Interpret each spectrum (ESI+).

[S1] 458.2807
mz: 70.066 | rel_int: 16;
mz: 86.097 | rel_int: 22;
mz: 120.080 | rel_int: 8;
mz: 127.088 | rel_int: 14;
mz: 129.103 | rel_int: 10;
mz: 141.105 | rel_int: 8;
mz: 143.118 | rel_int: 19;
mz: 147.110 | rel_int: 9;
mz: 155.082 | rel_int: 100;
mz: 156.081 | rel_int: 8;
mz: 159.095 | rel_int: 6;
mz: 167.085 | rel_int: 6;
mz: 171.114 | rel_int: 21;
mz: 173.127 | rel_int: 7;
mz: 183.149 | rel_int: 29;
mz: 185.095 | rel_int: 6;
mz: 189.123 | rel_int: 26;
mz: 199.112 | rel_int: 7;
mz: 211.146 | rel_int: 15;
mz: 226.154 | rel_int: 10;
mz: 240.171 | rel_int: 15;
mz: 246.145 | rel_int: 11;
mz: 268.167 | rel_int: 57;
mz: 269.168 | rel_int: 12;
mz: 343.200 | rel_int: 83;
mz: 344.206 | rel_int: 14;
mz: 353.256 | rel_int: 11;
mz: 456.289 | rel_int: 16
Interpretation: Small ions: 156.081 C11H10N+, 143.118 C7H15N2O+, 129.103 C6H13N2O+, 86.097 C5H12N+. Commonly read as 86.097 (leucine or isoleucine immonium), though other structures fit. Elutes at 3.6 min.

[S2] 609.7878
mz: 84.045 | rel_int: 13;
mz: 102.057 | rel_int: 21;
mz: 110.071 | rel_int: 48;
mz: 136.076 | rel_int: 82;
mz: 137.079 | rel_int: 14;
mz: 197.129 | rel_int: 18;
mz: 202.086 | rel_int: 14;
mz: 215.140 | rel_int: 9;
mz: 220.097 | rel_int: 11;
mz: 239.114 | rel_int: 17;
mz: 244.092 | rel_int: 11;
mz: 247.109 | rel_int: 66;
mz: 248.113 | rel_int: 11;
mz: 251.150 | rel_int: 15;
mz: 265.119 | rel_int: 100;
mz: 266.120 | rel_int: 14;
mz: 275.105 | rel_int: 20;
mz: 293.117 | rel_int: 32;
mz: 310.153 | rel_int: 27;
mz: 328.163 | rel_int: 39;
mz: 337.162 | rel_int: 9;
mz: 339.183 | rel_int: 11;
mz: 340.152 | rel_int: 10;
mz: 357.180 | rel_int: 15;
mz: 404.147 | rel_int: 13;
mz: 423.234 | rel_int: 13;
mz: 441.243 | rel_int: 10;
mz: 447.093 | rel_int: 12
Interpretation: Small ions: 136.076 C8H10NO+. Commonly read as 136.076 (tyrosine immonium), though other structures fit. Elutes at 3.7 min.

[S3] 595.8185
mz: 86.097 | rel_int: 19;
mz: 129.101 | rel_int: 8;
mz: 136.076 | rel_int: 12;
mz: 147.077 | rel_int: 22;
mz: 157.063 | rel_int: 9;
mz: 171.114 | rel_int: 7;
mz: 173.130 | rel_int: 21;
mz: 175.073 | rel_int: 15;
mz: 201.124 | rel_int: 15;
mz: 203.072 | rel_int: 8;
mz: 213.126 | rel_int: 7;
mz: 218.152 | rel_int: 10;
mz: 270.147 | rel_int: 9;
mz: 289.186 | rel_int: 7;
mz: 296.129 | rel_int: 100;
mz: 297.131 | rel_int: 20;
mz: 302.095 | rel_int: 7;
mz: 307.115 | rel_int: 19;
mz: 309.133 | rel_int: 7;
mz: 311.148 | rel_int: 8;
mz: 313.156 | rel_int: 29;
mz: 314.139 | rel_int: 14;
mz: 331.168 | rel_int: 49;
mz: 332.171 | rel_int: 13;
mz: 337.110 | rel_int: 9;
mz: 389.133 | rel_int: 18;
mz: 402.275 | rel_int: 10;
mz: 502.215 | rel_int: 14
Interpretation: Small ions: 136.076 C8H10NO+. Elutes at 3.7 min.

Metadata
Source given for the study: food metagenome
Acquired on: maXis
Extract: ethanol
Method: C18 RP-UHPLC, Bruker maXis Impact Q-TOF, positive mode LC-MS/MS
Material: food and beverage
Data set: Global Foodomics dataset 3500
